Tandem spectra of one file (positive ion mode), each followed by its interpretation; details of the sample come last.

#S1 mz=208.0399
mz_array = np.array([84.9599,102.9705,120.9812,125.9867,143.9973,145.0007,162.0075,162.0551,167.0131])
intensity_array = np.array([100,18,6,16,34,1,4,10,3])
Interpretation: Probably not a sample metabolite as such: calcium adduct ion, CaC7H10N3O2+. Confidence 0.80. It comes off at 1.8 min.

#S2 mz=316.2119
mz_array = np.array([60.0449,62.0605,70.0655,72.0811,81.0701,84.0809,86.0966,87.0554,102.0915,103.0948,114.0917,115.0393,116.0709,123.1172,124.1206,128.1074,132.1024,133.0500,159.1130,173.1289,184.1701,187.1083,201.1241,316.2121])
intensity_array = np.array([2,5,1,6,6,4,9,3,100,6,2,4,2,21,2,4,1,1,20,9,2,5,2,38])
ann = ["","C2H8NO+","","C4H10N+","C6H9+","","C5H12N+","","C5H12NO+","","","C5H7O3+","","C9H15+ (loss of C7H15NO5)","","","","","","","","","","precursor"]
Interpretation: C16H30NO5+; most likely C16H29NO5 as [M+H]+. No structure assigned. A better scan would help confirm this. Confidence 0.84. It comes off at 1.8 min.
Structure candidates for C16H29NO5 [M+H]+, most likely first: COC(=O)CCC(=O)OCCN1C(C)(C)CC(O)CC1(C)C, p=0.09 | CC1(C)CC(OC(=O)CCCC(=O)O)CC(C)(C)N1CCO (in silico), p=0.03 | not listed, p=0.88

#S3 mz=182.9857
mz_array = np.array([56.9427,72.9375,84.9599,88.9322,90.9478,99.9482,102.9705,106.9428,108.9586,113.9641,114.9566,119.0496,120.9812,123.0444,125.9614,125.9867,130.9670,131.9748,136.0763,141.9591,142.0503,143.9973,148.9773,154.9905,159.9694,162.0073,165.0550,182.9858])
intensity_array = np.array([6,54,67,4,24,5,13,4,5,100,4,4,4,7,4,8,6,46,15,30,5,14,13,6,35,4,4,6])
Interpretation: Likely inorganic or metal-containing ion. Confidence 0.80. It comes off at 1.8 min.

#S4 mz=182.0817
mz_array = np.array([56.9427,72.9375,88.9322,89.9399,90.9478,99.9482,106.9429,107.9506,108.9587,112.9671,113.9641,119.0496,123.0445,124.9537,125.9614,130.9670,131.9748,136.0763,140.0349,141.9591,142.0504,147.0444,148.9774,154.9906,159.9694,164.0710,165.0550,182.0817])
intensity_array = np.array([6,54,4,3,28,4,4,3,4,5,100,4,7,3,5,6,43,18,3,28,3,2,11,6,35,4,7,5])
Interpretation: Ion formula C9H12NO3+; adduct and structure open. Some main peaks are unassigned, so the spectrum may be mixed. It comes off at 1.8 min.

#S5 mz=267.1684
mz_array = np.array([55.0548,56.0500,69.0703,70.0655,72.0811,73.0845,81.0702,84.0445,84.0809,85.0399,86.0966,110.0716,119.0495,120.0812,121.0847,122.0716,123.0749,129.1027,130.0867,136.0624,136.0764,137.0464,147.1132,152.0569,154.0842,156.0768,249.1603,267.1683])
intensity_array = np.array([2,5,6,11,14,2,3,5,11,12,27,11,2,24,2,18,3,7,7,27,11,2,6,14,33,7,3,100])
ann = ["C4H7+","C3H6N+","C5H9+ (loss of C7H15N2NaO3)","C4H8N+ (loss of C8H16NNaO3)","C4H10N+ (loss of C8H14NNaO3)","","C6H9+ (loss of C6H15N2NaO3)","C4H6NO+ (loss of C8H18NNaO2)","C5H10N+ (loss of C7H14NNaO3)","C3H5N2O+ (loss of C9H19NaO2)","C5H12N+ (loss of C7H12NNaO3)","","C8H7O+ (loss of C4H17N2NaO2)","C8H10N+ (loss of C4H14NNaO3)","","","","C6H13N2O+ (loss of C6H11NaO2)","C6H12NO2+ (loss of C6H12NNaO)","","C8H10NO+ (loss of C4H14NNaO2)","","C6H15N2O2+ (loss of C6H9NaO)","","C6H13NNaO2+ (loss of C6H11NO)","","","precursor"]
Interpretation: [M+Na]+ of C12H24N2O3; a weak lead is Leucylleucine, CC(C)CC(N)C(=O)NC(CC(C)C)C(=O)O or something close to it. Class: Carboxylic acids and derivatives. A better scan would help confirm this. Confidence 0.55. It comes off at 1.8 min.
Structure candidates for C12H24N2O3 [M+Na]+, most likely first: Isoleucylisoleucine, CCC(C)C(N)C(=O)NC(C(=O)O)C(C)CC, p=0.05 | H-Ile-Leu-OH, CCC(C)C(N)C(=O)NC(CC(C)C)C(=O)O, p=0.04 | Leucylleucine, CC(C)CC(N)C(=O)NC(CC(C)C)C(=O)O, p=0.03 | not listed, p=0.88

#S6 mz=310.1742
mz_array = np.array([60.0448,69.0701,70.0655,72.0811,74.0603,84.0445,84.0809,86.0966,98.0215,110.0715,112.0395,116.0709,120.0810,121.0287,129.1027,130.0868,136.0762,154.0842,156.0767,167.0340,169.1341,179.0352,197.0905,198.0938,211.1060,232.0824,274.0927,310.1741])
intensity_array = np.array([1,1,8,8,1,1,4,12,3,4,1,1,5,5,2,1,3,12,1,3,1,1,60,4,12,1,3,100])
ann = ["","","C4H8N+","C4H10N+","","","C5H10N+","C5H12N+","C2H5NNaO2+","C5H8N3+","","","C8H10N+ (loss of C5H15N2NaO4)","C7H5O2+ (loss of C6H20N3NaO2)","","","C8H10NO+ (loss of C5H15N2NaO3)","C6H13NNaO2+ (loss of C7H12N2O2)","","C8H7O4+ (loss of C5H18N3Na)","","","C7H14N2NaO3+ (loss of C6H11NO)","","C8H16N2NaO3+ (loss of C5H9NO)","","","precursor"]
Interpretation: C13H25N3NaO4+; most likely C13H25N3O4 as [M+Na]+. No structure assigned. Confidence 0.88. It comes off at 1.8 min.
Structure candidates for C13H25N3O4 [M+Na]+, most likely first: Ile-Gly-Val, CCC(C)C(N)C(=O)NCC(=O)NC(C(=O)O)C(C)C, p=0.12 | not listed, p=0.88

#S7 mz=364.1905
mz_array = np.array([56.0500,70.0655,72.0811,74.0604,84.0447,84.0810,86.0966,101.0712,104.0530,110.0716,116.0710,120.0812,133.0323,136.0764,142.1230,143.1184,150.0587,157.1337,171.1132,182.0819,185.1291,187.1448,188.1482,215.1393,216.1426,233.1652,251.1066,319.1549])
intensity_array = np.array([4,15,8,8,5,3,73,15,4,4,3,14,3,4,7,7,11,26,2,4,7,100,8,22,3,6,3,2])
ann = ["C3H6N+","C4H8N+","C4H10N+","C3H8NO+","C4H6NO+","","C5H12N+","C4H9N2O+","","","","C8H10N+","","C8H10NO+","C8H16NO+","C7H15N2O+","C5H12NO2S+","C8H17N2O+","","","C9H17N2O2+ (loss of C6H13NO3S)","C9H19N2O2+ (loss of C6H11NO3S)","","C10H19N2O3+ (loss of C5H11NO2S)","","C14H21N2O+ (loss of CH9NO4S)","",""]
Interpretation: [M+H]+ of C15H29N3O5S; a weak lead is Ile-Thr-Met, CCC(C)C(N)C(=O)NC(C(=O)NC(CCSC)C(=O)O)C(C)O or something close to it. Confidence 0.51. It comes off at 1.8 min.

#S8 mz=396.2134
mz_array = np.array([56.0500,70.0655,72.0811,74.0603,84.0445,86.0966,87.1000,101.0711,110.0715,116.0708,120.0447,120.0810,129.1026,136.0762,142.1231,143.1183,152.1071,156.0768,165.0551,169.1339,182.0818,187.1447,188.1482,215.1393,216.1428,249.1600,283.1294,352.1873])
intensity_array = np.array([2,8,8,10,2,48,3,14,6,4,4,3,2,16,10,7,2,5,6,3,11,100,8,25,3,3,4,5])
ann = ["","C4H8N+","C4H10N+","C3H8NO+","","C5H12N+","","C4H9N2O+","C5H8N3+","","C7H6NO+","","","C8H10NO+","C8H16NO+","C7H15N2O+","","C6H10N3O2+","C9H9O3+","","C9H12NO3+","C9H19N2O2+","","C10H19N2O3+ (loss of C9H11NO3)","","","","C17H26N3O5+ (loss of C2H4O)"]
Interpretation: C19H30N3O6+; most likely C19H29N3O6 as [M+H]+. No structure assigned. Class: Polypeptides. Confidence 0.99. It comes off at 1.8 min.
Structure candidates for C19H29N3O6 [M+H]+, most likely first: Thr-Leu-Tyr, CC(C)CC(NC(=O)C(N)C(C)O)C(=O)NC(Cc1ccc(O)cc1)C(=O)O, p=0.27 | Thr-Ile-Tyr, CCC(C)C(NC(=O)C(N)C(C)O)C(=O)NC(Cc1ccc(O)cc1)C(=O)O, p=0.11 | not listed, p=0.62

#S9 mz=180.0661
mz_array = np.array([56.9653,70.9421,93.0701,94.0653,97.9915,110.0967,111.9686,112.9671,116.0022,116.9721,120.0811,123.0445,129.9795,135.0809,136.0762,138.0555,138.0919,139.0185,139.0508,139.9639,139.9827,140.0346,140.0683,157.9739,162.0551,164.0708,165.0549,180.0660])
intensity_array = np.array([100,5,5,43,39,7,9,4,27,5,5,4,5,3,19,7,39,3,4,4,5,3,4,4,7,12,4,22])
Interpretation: Ion formula C9H10NO3+; adduct and structure open. Some main peaks are unassigned, so the spectrum may be mixed. It comes off at 1.8 min.

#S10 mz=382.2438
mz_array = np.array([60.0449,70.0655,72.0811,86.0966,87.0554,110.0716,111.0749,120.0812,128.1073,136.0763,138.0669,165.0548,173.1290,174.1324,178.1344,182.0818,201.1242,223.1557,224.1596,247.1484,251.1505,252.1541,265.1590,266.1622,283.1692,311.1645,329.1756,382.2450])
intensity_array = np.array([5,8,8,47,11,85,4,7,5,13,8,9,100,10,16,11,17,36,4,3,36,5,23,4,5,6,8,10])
ann = ["C2H6NO+","C4H8N+","C4H10N+","C5H12N+","C3H7N2O+","C5H8N3+","","C8H10N+","C7H14NO+","C8H10NO+","C6H8N3O+","C9H9O3+","C8H17N2O2+","","C10H16N3+","C9H12NO3+","C9H17N2O3+ (loss of C9H15N3O)","C11H19N4O+ (loss of C7H13NO3)","","","C12H19N4O2+ (loss of C6H13NO2)","","C17H19N3+•","","","","","precursor"]
Interpretation: C18H32N5O4+; most likely C18H31N5O4 as [M+H]+. No structure assigned. A better scan would help confirm this. Confidence 0.72. It comes off at 1.9 min.

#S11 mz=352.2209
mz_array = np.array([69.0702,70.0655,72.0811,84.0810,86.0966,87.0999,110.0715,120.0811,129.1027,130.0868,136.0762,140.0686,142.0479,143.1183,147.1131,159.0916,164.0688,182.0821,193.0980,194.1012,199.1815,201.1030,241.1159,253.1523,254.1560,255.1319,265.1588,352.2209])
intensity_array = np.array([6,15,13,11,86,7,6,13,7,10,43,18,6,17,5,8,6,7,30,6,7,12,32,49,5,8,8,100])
ann = ["C5H9+","C4H8N+","C4H10N+","C5H10N+","C5H12N+","","C5H8N3+","C8H10N+","C6H13N2O+","C6H12NO2+","C8H10NO+","C5H11NNaO2+","C4H9NNaO3+","C7H15N2O+","C6H15N2O2+","C10H11N2+ (loss of C6H20NNaO4)","C7H11NNaO2+ (loss of C9H20N2O2)","C9H12NO3+ (loss of C7H19N2NaO)","C10H13N2O2+ (loss of C6H18NNaO2)","","C11H23N2O+ (loss of C5H8NNaO3)","","C9H18N2NaO4+ (loss of C7H13N)","C11H22N2NaO3+ (loss of C5H9NO)","","C10H20N2NaO4+ (loss of C6H11N)","","precursor"]
Interpretation: Best ion formula, uncertain: C16H31N3NaO4+. A better scan would help confirm this. Confidence 0.73. It comes off at 1.9 min.

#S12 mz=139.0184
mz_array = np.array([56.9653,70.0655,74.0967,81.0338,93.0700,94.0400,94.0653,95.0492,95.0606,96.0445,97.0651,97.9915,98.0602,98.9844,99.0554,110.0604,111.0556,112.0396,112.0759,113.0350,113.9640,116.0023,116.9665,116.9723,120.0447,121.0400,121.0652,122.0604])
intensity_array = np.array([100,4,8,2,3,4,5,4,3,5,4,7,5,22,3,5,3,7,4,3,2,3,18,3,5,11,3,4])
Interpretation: Likely inorganic or metal-containing ion. A better scan would help confirm this. Confidence 0.78. It comes off at 1.9 min.

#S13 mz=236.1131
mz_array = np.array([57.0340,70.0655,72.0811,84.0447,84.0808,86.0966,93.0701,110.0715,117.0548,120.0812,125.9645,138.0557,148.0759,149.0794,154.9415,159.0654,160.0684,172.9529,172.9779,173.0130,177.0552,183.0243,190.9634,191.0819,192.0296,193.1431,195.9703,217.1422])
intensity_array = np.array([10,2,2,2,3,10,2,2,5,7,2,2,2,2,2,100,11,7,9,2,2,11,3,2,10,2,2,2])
ann = ["C3H5O+ (loss of C6H13NO5)","","","","","","","","C5H9O3+ (loss of C4H9NO3)","","","","","","","C7H11O4+ (loss of C2H7NO2)","","","","","","","","","","","",""]
Interpretation: Tentatively triacetin, CC(=O)OCC(COC(C)=O)OC(C)=O (C9H14O6, [M+NH4]+). Confidence 0.58. It comes off at 1.9 min.
Structure candidates for C9H14O6 [M+NH4]+, most likely first: triacetin, CC(=O)OCC(COC(C)=O)OC(C)=O, p=0.58 | not listed, p=0.42

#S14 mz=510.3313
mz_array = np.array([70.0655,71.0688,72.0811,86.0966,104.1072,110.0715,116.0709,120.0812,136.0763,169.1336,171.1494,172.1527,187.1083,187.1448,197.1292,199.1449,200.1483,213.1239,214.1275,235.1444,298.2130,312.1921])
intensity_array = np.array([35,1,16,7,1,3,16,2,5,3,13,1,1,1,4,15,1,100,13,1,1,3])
ann = ["C4H8N+","","C4H10N+","C5H12N+","","","C5H10NO2+","","C8H10NO+","","C9H19N2O+","","","","","C10H19N2O2+","","C10H17N2O3+","","","",""]
Interpretation: [M+H]+ of C25H43N5O6; probably CC(C)C(N)C(=O)NC(C(=O)NC(C(=O)N1CCCC1C(=O)N1CCCC1C(=O)O)C(C)C)C(C)C or a near isomer. Class: Polypeptides. Confidence 0.78. It comes off at 1.9 min.
Structure candidates for C25H43N5O6 [M+H]+, most likely first: CC(C)C(N)C(=O)NC(C(=O)NC(C(=O)N1CCCC1C(=O)N1CCCC1C(=O)O)C(C)C)C(C)C, p=0.78 | not listed, p=0.22

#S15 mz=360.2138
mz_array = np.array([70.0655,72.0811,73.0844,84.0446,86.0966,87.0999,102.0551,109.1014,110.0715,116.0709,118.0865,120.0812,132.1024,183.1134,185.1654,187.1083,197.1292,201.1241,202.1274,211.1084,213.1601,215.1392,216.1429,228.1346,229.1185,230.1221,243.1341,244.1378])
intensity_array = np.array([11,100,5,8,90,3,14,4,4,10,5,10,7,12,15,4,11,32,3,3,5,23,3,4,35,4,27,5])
ann = ["C4H8N+","C4H10N+","","C4H6NO+","C5H12N+","","C4H8NO2+","","","C5H10NO2+","C5H12NO2+","C8H10N+","C6H14NO2+","C9H15N2O2+ (loss of C7H15NO4)","C10H21N2O+ (loss of C6H9NO5)","","C10H17N2O2+ (loss of C6H13NO4)","C9H17N2O3+ (loss of C7H13NO3)","","","C11H21N2O2+ (loss of C5H9NO4)","C10H19N2O3+ (loss of C6H11NO3)","","C10H18N3O3+ (loss of C6H12O3)","C10H17N2O4+ (loss of C6H13NO2)","","C11H19N2O4+ (loss of C5H11NO2)",""]
Interpretation: C16H30N3O6+; most likely C16H29N3O6 as [M+H]+. No structure assigned. Confidence 1.00. It comes off at 1.9 min.
Structure candidates for C16H29N3O6 [M+H]+, most likely first: Val-Glu-Ile, CCC(C)C(NC(=O)C(CCC(=O)O)NC(=O)C(N)C(C)C)C(=O)O, p=0.07 | Glu-Val-Ile, CCC(C)C(NC(=O)C(NC(=O)C(N)CCC(=O)O)C(C)C)C(=O)O, p=0.03 | not listed, p=0.90

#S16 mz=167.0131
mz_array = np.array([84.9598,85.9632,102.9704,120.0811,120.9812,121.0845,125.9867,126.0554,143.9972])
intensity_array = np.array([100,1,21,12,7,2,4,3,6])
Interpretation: Probably not a sample metabolite as such: calcium adduct ion, CaC5H7N2O2+. Confidence 0.86. It comes off at 1.9 min.

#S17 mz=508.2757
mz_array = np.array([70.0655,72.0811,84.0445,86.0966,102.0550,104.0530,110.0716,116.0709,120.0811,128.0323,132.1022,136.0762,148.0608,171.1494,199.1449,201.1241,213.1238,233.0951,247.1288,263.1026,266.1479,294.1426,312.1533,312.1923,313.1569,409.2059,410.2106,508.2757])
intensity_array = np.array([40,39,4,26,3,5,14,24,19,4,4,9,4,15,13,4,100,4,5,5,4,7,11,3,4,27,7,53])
ann = ["C4H8N+","C4H10N+","","C5H12N+","","","C5H8N3+","C5H10NO2+","C8H10N+","","C6H14NO2+","C8H10NO+","C5H10NO4+","C9H19N2O+","C10H19N2O2+","","C10H17N2O3+","","C10H19N2O5+","C13H15N2O4+","","","","","","C17H30N4NaO6+ (loss of C5H9NO)","","precursor"]
Interpretation: C22H39N5NaO7+; most likely C22H39N5O7 as [M+Na]+. No structure assigned. A better scan would help confirm this. Confidence 0.72. It comes off at 2.0 min.

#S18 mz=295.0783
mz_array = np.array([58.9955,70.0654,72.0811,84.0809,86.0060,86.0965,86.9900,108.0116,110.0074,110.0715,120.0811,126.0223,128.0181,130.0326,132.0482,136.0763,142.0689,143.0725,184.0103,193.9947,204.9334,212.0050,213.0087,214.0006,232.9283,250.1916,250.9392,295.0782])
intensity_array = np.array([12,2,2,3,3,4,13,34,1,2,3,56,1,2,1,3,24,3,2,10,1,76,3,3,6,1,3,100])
ann = ["C2H3S+","","","C5H10N+","C3H4NS+","C5H12N+","C3H3OS+","C2H6NO2S+ (loss of C8H13NO2S)","","","C8H10N+ (loss of C2H9NO4S2)","C2H8NO3S+ (loss of C8H11NOS)","","","","","C7H12NS+ (loss of C3H7NO4S)","","","C5H8NO3S2+ (loss of C5H11NO)","","C5H10NO4S2+ (loss of C5H9N)","","","","","","precursor"]
Interpretation: C10H19N2O4S2+; most likely C10H18N2O4S2 as [M+H]+. No structure assigned. Class: Carboxylic acids and derivatives. Confidence 0.81. It comes off at 2.0 min.
Structure candidates for C10H18N2O4S2 [M+H]+, most likely first: CCC(C)C1=NC(C(=O)NCCS(=O)(=O)O)CS1, p=0.48 | not listed, p=0.52

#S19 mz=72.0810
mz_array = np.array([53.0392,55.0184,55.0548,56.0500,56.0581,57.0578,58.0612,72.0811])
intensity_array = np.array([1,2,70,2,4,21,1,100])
ann = ["","","C4H7+ (loss of NH3)","","","","","precursor"]
Interpretation: Best ion formula, uncertain: C4H10N+. May be an in-source fragment. Confidence 0.87. It comes off at 2.0 min.

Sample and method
Organism or sample type: Mus musculus
Acquired on: Q-Exactive
Preparation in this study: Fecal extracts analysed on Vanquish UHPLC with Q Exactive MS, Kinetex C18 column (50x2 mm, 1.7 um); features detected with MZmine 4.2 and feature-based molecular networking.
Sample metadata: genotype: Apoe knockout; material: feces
Data set: ApoEKO IHC mousegut
MassIVE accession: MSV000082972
